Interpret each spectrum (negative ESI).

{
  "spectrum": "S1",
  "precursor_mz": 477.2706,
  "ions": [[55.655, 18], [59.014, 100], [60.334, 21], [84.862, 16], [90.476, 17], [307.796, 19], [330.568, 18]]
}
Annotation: Best ion formula, uncertain: C23H41O10-. Another ion of the same compound would help confirm this. Some main peaks are unassigned, so the spectrum may be mixed. The spectrum may be mixed. Retention 5.6 min. Energy setting: 30.

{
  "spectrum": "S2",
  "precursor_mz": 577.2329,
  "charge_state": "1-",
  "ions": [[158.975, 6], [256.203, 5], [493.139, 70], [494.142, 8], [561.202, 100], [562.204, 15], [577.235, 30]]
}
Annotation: Tentative formulas, best first: C27H37N4O8S- (score 0.22, explains 69%). Retention 5.6 min. Energy setting: 30.

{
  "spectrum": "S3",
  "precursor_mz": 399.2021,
  "ions": [[59.014, 100, "C2H3O2-"], [134.078, 28], [134.298, 30], [144.859, 32]]
}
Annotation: Best ion formula, uncertain: C20H31O8-. Confidence 0.86. The spectrum may be mixed. Retention 5.7 min. Energy setting: 30.

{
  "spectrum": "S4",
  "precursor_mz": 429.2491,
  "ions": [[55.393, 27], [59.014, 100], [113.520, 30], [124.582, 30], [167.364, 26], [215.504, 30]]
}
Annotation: Best ion formula, uncertain: C22H37O8-. A better scan would help confirm this. Some main peaks are unassigned, so the spectrum may be mixed. The spectrum may be mixed. Retention 5.7 min. Energy setting: 30.

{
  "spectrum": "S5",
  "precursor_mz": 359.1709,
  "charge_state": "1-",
  "ions": [[59.014, 100, "C2H3O2-"], [109.801, 9], [113.061, 11, "C6H9O2-"], [121.899, 11], [152.297, 10]]
}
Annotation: Best ion formula, uncertain: C17H27O8-. Confidence 0.89. Retention 5.7 min. Energy setting: 30.

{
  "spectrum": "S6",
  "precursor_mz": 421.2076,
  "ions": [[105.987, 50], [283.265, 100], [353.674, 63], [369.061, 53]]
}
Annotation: Best ion formula, uncertain: C19H33O10-. A better scan would help confirm this. Some main peaks are unassigned, so the spectrum may be mixed. Retention 5.7 min. Energy setting: 30.

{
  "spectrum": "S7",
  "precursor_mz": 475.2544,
  "ions": [[59.014, 100, "C2H3O2-"], [69.915, 22], [87.009, 29, "C3H3O3-"], [227.947, 26], [250.997, 24], [295.265, 52, "C19H35O2-"], [396.343, 24], [398.222, 26], [401.346, 27]]
}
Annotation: The ion is C23H39O10-. A better scan would help confirm this. Confidence 0.93. Retention 5.6 min. Energy setting: 30.

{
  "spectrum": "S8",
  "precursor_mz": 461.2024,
  "ions": [[59.014, 100, "C2H3O2-"], [61.988, 16], [70.922, 16], [97.066, 23, "C6H9O-"], [113.061, 22, "C6H9O2-"], [392.777, 18]]
}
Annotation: The ion is C21H33O11-. A better scan would help confirm this. Confidence 0.97. The spectrum may be mixed. Retention 5.7 min. Energy setting: 30.

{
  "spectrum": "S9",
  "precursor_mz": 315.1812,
  "ions": [[59.014, 100, "C2H3O2-"], [87.009, 22, "C3H3O3-"], [91.022, 41], [152.000, 14], [180.054, 13], [245.125, 17], [255.127, 15], [315.183, 30, "C16H27O6- precursor"]]
}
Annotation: The ion is C16H27O6-. A better scan would help confirm this. Confidence 0.96. The spectrum may be mixed. Retention 5.6 min. Energy setting: 30.

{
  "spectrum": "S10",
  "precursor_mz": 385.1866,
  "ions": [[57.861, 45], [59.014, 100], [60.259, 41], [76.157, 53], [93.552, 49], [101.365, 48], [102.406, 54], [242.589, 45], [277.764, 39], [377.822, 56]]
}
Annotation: Best ion formula, uncertain: C19H29O8-. A better scan would help confirm this. Some main peaks are unassigned, so the spectrum may be mixed. The spectrum may be mixed. Retention 5.7 min. Energy setting: 30.

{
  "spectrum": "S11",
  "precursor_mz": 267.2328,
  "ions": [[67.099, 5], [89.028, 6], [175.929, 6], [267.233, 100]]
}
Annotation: The ion is C17H31O2-. A better scan would help confirm this. Retention 5.7 min. Energy setting: 30.

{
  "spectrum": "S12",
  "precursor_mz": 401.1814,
  "ions": [[59.014, 100, "C2H3O2-"], [63.588, 15], [87.009, 26, "C3H3O3-"], [113.060, 22, "C6H9O2-"], [320.561, 16]]
}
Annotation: The ion is C19H29O9-. Confidence 0.98. The spectrum may be mixed. Retention 5.6 min. Energy setting: 30.

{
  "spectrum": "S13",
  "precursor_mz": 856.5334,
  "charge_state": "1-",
  "ions": [[129.055, 21, "C6H9O3-"], [224.071, 21], [241.218, 100, "C15H29O2-"], [275.167, 41], [279.234, 47, "C18H31O2-"], [281.249, 75, "C18H33O2-"], [301.219, 28], [315.198, 29], [466.297, 19, "C29H40NO4-"], [782.528, 41]]
}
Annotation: Best ion formula, uncertain: C45H79NO12P-. Confidence 0.61. Retention 5.6 min. Energy setting: 30.

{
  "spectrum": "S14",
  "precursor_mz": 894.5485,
  "ions": [[129.056, 16, "C6H9O3-"], [168.044, 12], [201.166, 11], [224.069, 12, "C7H15NO5P-"], [279.233, 100, "C18H31O2-"], [280.237, 12], [289.812, 10], [315.199, 35, "C23H25N-•"], [504.312, 14], [588.131, 10]]
}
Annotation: Best ion formula, uncertain: C48H81NO12P-. A better scan would help confirm this. Confidence 0.73. Retention 5.7 min. Energy setting: 30.

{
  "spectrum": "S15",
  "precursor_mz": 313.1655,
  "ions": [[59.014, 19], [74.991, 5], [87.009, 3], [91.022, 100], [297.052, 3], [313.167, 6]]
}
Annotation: Best ion formula, uncertain: C16H25O6-. A better scan would help confirm this. Some main peaks are unassigned, so the spectrum may be mixed. The spectrum may be mixed. Retention 5.6 min. Energy setting: 30.

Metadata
Acquired on: Thermo Orbitrap ID-X Tribrid
Study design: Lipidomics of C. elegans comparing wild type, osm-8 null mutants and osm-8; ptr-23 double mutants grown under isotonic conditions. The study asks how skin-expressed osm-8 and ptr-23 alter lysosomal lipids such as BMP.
Sample: method: negative mode lipidomics, C18; run type: pooled QC; material: Worms; chromatography: Reversed phase; Thermo Accucore Vanquish C18+ UHPLC (100 x 2.1mm, 1.5um)
Data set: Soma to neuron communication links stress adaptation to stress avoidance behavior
